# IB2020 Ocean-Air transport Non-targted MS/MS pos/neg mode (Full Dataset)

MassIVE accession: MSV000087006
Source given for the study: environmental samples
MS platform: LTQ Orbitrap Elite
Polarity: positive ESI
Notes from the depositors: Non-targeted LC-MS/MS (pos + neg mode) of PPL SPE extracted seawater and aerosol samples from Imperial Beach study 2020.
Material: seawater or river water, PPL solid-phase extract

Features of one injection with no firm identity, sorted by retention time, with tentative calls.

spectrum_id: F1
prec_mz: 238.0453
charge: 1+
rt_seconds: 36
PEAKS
195.0023=1.00 = C3H9NaO6P+
238.0485=0.12
176.9919=0.08 = C3H7NaO5P+
178.0857=0.03
178.1230=0.02
220.1342=0.02
206.0803=0.02
220.0970=0.02
206.1176=0.02
196.0132=0.01
120.0814=0.01
93.8815=0.01
86.1204=0.01
145.9973=0.01
ID: Ion formula probably C5H14NNaO6P+. The call may need more than this one scan. Confidence 0.79.
Possible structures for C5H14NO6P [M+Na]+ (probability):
glycerol-3-phosphoethanolamine, NCCOP(=O)(O)OCC(O)CO (0.46)
not listed (0.54)

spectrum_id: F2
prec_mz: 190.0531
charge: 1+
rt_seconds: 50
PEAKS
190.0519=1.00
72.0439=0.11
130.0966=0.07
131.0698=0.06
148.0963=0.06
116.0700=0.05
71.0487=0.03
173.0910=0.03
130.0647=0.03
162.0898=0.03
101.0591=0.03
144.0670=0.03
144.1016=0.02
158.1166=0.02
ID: By mass alone: 131.0698 C6H11O3+, 116.0700 C5H10NO2+, 101.0591 C5H9O2+, 72.0439 C3H6NO+, 71.0487 C4H7O+.

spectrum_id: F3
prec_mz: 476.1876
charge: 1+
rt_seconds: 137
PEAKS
138.0543=1.00 = C7H8NO2+
148.0596=0.78 = C5H10NO4+
301.1384=0.40 = C13H21N2O6+
168.0651=0.36 = C8H10NO3+
144.0644=0.33 = C6H10NO3+
116.0702=0.32 = C5H10NO2+
288.1246=0.31
126.0542=0.30 = C6H8NO2+
186.0745=0.28 = C8H12NO4+
259.0560=0.27
316.0780=0.24 = C13H16O9+•
102.0549=0.20 = C4H8NO2+
133.0861=0.20 = C6H13O3+
231.0612=0.19
ID: Likely (anNAM)-Ae, CC(=O)NC1C2OCC(O2)C(O)C1OC(C)C(=O)NC(C)C(=O)NC(CCC(=O)O)C(=O)O or a close isomer (C19H29N3O11, [M+H]+). Confidence 0.81.
Possible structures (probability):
(anNAM)-Ae, CC(=O)NC1C2OCC(O2)C(O)C1OC(C)C(=O)NC(C)C(=O)NC(CCC(=O)O)C(=O)O as [M+H]+ (0.10)
CC(=O)NC1C(O)OC(CO)C(O)C1OC(C)C(=O)NC(C)C(=O)NC(CCC(=O)O)C(=O)O as [M+H-H2O]+ (0.04)
not listed (0.86)

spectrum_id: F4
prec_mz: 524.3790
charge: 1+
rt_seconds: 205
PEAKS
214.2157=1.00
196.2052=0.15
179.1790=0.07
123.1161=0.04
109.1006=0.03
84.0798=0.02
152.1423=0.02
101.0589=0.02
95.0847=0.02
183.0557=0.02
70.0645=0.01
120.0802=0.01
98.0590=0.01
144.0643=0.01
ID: Ranked ion formulas (unconfirmed): C26H54NO9+ (90% of fragment height). If right, neutral C26H50O9, [M+NH4]+. Under C26H54NO9+: fragments: 214.2157 C13H28NO+, 196.2052 C13H26N+, 179.1790 C13H23+, 123.1161 C9H15+.

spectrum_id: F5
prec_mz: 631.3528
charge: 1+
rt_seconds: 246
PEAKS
89.0589=1.00 = C4H9O2+
133.0850=0.83 = C6H13O3+
188.1634=0.42
87.0433=0.38 = C4H7O2+
99.0432=0.32 = C5H7O2+
155.0692=0.24 = C8H11O3+
189.1669=0.23
111.0432=0.23 = C6H7O2+
177.1112=0.11 = C8H17O4+
69.0328=0.10 = C4H5O+
131.0694=0.10 = C6H11O3+
107.0694=0.09 = C4H11O3+
125.0589=0.09 = C7H9O2+
173.0797=0.08 = C8H13O4+
ID: Ion formula probably C28H55O15+. Confidence 0.75.

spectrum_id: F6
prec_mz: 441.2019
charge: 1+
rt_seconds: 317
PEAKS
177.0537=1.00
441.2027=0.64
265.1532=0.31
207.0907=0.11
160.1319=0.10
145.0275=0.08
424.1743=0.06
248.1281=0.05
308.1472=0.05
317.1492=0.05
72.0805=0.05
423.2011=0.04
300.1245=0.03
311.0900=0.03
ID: By mass alone: 160.1319 C8H18NO2+. Ranked ion formulas (unconfirmed): C22H31ClN4NaO2+ (96% of fragment height). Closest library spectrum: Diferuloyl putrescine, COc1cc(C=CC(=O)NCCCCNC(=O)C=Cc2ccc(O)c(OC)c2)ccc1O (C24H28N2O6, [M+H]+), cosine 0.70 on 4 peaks; too weak to name it. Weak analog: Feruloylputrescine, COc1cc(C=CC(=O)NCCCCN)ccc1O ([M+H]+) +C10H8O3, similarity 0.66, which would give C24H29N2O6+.

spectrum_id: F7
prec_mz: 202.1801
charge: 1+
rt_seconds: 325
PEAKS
202.1791=1.00 = precursor
142.1584=0.20 = C9H20N+
90.0543=0.10 = C3H8NO2+
178.0724=0.05
177.0685=0.04
188.0334=0.03
ID: Likely formula C11H23NO2 ([M+H]+, ion C11H24NO2+). Class: Carboxylic acids and derivatives. Confidence 0.75.
Possible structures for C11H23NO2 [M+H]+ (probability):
3-(octylamino)propanoic acid, CCCCCCCCNCCC(=O)O (0.14)
2-methoxy-N-octylacetamide, CCCCCCCCNC(=O)COC (0.04)
not listed (0.82)

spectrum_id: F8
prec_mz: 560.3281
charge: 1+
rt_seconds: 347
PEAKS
117.0540=1.00 = C5H9O3+
129.0540=0.58 = C6H9O3+
101.0591=0.54 = C5H9O2+
219.0853=0.30 = C9H15O6+
71.0489=0.16 = C4H7O+
161.0804=0.13 = C7H13O4+
59.0492=0.08 = C3H7O+
149.0951=0.05 = C10H13O+
435.2079=0.04
500.2443=0.04
301.1173=0.04
183.9203=0.04
479.4087=0.04
394.0318=0.04
ID: Likely formula C24H46O13 ([M+NH4]+, ion C24H50NO13+). This scan alone may not settle the call. Confidence 0.91.
Possible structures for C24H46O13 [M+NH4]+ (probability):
CCOC(=O)CCOCCOCCOCCOCCOCCOCCOCCOCCOCC(=O)OC (0.09)
COC(=O)CCCOCCOCCOCCOCCOCCOCCOCCOCCOCC(=O)OC (in silico) (0.04)
COC(=O)COCCOCCOCCOCCOCCOCCOCCOCCOCCOCC(C)=O (in silico) (0.03)
not listed (0.84)

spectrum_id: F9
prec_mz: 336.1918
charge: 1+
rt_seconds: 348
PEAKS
318.1801=1.00 = C17H24N3O3+
274.1668=0.57 = C16H22N2O2+•
319.1601=0.42
291.1696=0.39 = C16H23N2O3+
197.0914=0.33 = C9H13N2O3+
275.1755=0.27
246.1354=0.25 = C14H18N2O2+•
167.0935=0.20 = C9H13NO2+•
319.1889=0.19
301.1533=0.19 = C17H21N2O3+
303.1566=0.19 = C16H21N3O3+•
273.1586=0.18 = C16H21N2O2+
181.0965=0.16 = C9H13N2O2+
180.0882=0.14 = C9H12N2O2+•
ID: Likely formula C17H25N3O4 ([M+H]+, ion C17H26N3O4+). Confidence 0.77.

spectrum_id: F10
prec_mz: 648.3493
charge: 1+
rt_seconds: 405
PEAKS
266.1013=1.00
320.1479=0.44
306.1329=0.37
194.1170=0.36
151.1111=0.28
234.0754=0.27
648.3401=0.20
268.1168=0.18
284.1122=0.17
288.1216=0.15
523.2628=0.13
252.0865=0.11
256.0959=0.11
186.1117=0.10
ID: By mass alone: 151.1111 C10H15O+.

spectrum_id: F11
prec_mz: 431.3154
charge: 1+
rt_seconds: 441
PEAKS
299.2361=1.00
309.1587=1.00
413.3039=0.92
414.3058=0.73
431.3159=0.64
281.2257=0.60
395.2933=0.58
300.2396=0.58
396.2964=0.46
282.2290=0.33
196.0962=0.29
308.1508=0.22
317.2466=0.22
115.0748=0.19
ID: Neutral losses: H2O to 413.3039, 2 H2O to 395.2933. By mass alone: 115.0748 C6H11O2+.

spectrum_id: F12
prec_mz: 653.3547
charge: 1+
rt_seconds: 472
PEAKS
496.2787=1.00 = C29H34N7O+
422.2426=0.44
305.1487=0.40
371.1952=0.34
423.2500=0.23 = C27H35O4+
291.1694=0.22 = C16H23N2O3+
182.1169=0.18 = C10H16NO2+
307.2006=0.15 = C17H27N2O3+
621.3619=0.13
372.2014=0.11
528.2600=0.11
289.1534=0.08 = C16H21N2O3+
208.0961=0.07 = C11H14NO3+
297.1570=0.06
ID: Ion formula probably C36H45N8O4+. Confidence 0.58.

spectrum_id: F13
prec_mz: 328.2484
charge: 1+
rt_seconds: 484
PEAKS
99.0435=1.00 = C5H7O2+
269.1737=0.28 = C15H25O4+
181.0494=0.10
119.8816=0.05
305.0380=0.05
196.2474=0.04
315.3825=0.04
62.9686=0.04
309.0250=0.04
225.8201=0.04
294.0995=0.04
274.3075=0.04
235.8527=0.04
175.9917=0.04
ID: Ion formula probably C18H34NO4+. Confidence 0.77.

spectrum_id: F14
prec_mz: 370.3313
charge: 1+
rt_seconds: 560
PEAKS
88.0750=1.00 = C4H10NO+
309.2773=0.79 = C20H37O2+
370.3296=0.47 = precursor
106.0855=0.30 = C4H12NO2+
70.0646=0.05 = C4H8N+
359.9953=0.01
ID: Likely the lipid FA 18:1 amide of diethanolamine (C22H43NO3, [M+H]+). Confidence 0.87.

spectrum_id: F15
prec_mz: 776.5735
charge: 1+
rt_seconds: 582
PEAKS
133.0852=1.00 = C6H13O3+
89.0590=0.91 = C4H9O2+
177.1115=0.22 = C8H17O4+
87.0434=0.13 = C4H7O2+
107.0696=0.07 = C4H11O3+
131.0694=0.06 = C6H11O3+
175.0948=0.02
130.0846=0.02
151.0954=0.02
221.1378=0.02
71.0847=0.02
135.0998=0.01
115.0741=0.01
596.6686=0.01
ID: Ion formula probably C38H82NO14+. Class: Organooxygen compounds. Confidence 0.50.
Possible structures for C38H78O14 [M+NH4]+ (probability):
CCCCCCCCCCCCOCCOCCOCCOCCOCCOCCOCCOCCOCCOCCOCCOCCOCCO (0.42)
not listed (0.58)

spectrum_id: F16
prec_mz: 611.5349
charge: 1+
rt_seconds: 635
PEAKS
115.0858=1.00 = C5H11N2O+
369.3092=0.45 = C21H41N2O3+
351.2986=0.39 = C21H39N2O2+
352.2823=0.34 = C21H38NO3+
337.2827=0.23 = C20H37N2O2+
70.0645=0.19 = C4H8N+
130.0853=0.18 = C6H12NO2+
383.3250=0.15 = C22H43N2O3+
387.3198=0.12 = C21H43N2O4+
355.2932=0.12 = C20H39N2O3+
366.2982=0.12 = C22H40NO3+
173.0908=0.11 = C7H13N2O3+
371.3239=0.10 = C21H43N2O3+
357.3094=0.09 = C20H41N2O3+
ID: Tentatively 5-amino-2-(7-octadecanoyloxytridecanoylamino)pentanoic acid, CCCCCCCCCCCCCCCCCC(=O)OC(CCCCCC)CCCCCC(=O)NC(CCCN)C(=O)O or a related isomer (C36H70N2O5, [M+H]+). Class: Carboxylic acids and derivatives. Confidence 0.52.

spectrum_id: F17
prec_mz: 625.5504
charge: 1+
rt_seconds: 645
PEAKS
115.0859=1.00 = C5H11N2O+
383.3252=0.50 = C22H43N2O3+
366.2969=0.40
365.3148=0.34 = C22H41N2O2+
351.2991=0.31 = C21H39N2O2+
70.0646=0.20 = C4H8N+
130.0856=0.17 = C6H12NO2+
401.3357=0.16 = C22H45N2O4+
371.3251=0.14 = C21H43N2O3+
384.3317=0.11
173.0912=0.11 = C7H13N2O3+
333.2886=0.11 = C21H37N2O+
369.3099=0.10 = C21H41N2O3+
367.3020=0.09
ID: Likely formula C37H72N2O5 ([M+H]+, ion C37H73N2O5+). Class: Carboxylic acids and derivatives. Confidence 0.97.
Possible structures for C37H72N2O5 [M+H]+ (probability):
Ornithine-containing lipid, CC(C)CCCCCCCCCCCC(=O)OC(CCCCCCCCCCCC(C)C)CC(=O)NC(CCCN)C(=O)O (0.14)
CCCCCCCCCCCCCCCC(=O)OC(CCCCCCCC)CCCCCCC(=O)NC(CCCN)C(=O)O (0.04)
not listed (0.82)

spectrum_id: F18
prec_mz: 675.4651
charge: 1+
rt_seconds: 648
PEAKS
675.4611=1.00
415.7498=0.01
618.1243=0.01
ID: Composition C34H68NaO11+; not identified further. This ion alone may not settle the call.

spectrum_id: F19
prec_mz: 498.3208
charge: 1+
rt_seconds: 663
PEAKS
384.2878=1.00 = C25H38NO2+
115.0382=0.86 = C5H7O3+
466.2924=0.34 = C29H40NO4+
352.2618=0.14 = C24H34NO+
438.2966=0.10 = C28H40NO3+
434.2663=0.07 = C28H36NO3+
200.1424=0.06 = C14H18N+
87.0433=0.04 = C4H7O2+
406.2736=0.04
288.1955=0.04
286.1771=0.02
291.2282=0.02
256.1666=0.01
202.1579=0.01
ID: Likely formula C30H43NO5 ([M+H]+, ion C30H44NO5+). Confidence 0.89.

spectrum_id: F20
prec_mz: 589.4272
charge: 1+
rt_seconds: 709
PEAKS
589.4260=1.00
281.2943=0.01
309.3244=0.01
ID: Ion formula probably C30H62NaO9+. This ion alone may not settle the call.

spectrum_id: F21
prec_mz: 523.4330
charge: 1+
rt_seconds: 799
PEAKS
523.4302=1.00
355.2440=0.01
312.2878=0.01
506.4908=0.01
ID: Composition C30H60NaO5+; not identified further. This ion alone may not settle the call.

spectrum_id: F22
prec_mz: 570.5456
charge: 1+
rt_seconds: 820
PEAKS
552.5323=1.00 = C35H70NO3+
284.2934=0.95 = C18H38NO+
266.2831=0.48 = C18H36N+
553.5355=0.44
534.5215=0.39 = C35H68NO2+
268.2625=0.23 = C17H34NO+
326.3030=0.19 = C20H40NO2+
302.3035=0.14 = C18H40NO2+
535.5264=0.14
285.2967=0.12
298.3099=0.08
95.0846=0.07 = C7H11+
254.2841=0.06
60.0435=0.06 = C2H6NO+
ID: A weak lead: Cer 35:0;O3, C35H71NO4, [M+H]+. Confidence 0.52.

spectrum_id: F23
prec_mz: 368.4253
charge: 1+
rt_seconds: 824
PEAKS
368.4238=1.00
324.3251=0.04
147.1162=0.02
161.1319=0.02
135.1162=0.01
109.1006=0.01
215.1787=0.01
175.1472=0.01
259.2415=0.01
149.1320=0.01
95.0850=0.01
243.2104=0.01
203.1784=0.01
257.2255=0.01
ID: Ion formula probably C25H54N+. The call may need more than this one scan.

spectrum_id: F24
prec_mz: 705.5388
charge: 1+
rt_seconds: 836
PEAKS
705.5351=1.00 = precursor
463.3120=0.36 = C24H44N2NaO5+
449.2961=0.26 = C23H42N2NaO5+
464.3149=0.11
450.2993=0.08
115.0860=0.03 = C5H11N2O+
184.0722=0.03
435.2810=0.02 = C22H40N2NaO5+
687.5210=0.02
465.3177=0.01
688.5310=0.01
330.8746=0.01
493.3599=0.01
99.8959=0.01
ID: Tentatively CC(C)CCCCCCCCCCCCCC(=O)OC(CCCCCCCCCCCC(C)C)CC(=O)NCC(=O)NC(CO)C(=O)O or a related isomer (C39H74N2O7, [M+Na]+). Confidence 0.50.

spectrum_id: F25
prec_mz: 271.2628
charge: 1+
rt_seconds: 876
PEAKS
271.2623=1.00 = precursor
103.0746=0.15 = C5H11O2+
117.0903=0.09 = C6H13O2+
71.0850=0.06 = C5H11+
243.1726=0.05
97.1008=0.05 = C7H13+
69.0693=0.05 = C5H9+
83.0850=0.04 = C6H11+
135.1162=0.04 = C10H15+
57.0694=0.04 = C4H9+
95.0847=0.04 = C7H11+
253.1935=0.04
85.1006=0.04 = C6H13+
149.1318=0.03 = C11H17+
ID: Likely formula C17H34O2 ([M+H]+, ion C17H35O2+). Confidence 1.00.
Possible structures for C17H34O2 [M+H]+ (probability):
Methyl hexadecanoate, CCCCCCCCCCCCCCCC(=O)OC (0.30)
not listed (0.70)

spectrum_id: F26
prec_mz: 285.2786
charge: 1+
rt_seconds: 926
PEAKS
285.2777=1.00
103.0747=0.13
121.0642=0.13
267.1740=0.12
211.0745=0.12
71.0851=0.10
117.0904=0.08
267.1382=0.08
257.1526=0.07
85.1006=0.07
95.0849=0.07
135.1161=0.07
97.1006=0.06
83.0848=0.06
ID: Likely formula C18H36O2 ([M+H]+, ion C18H37O2+).
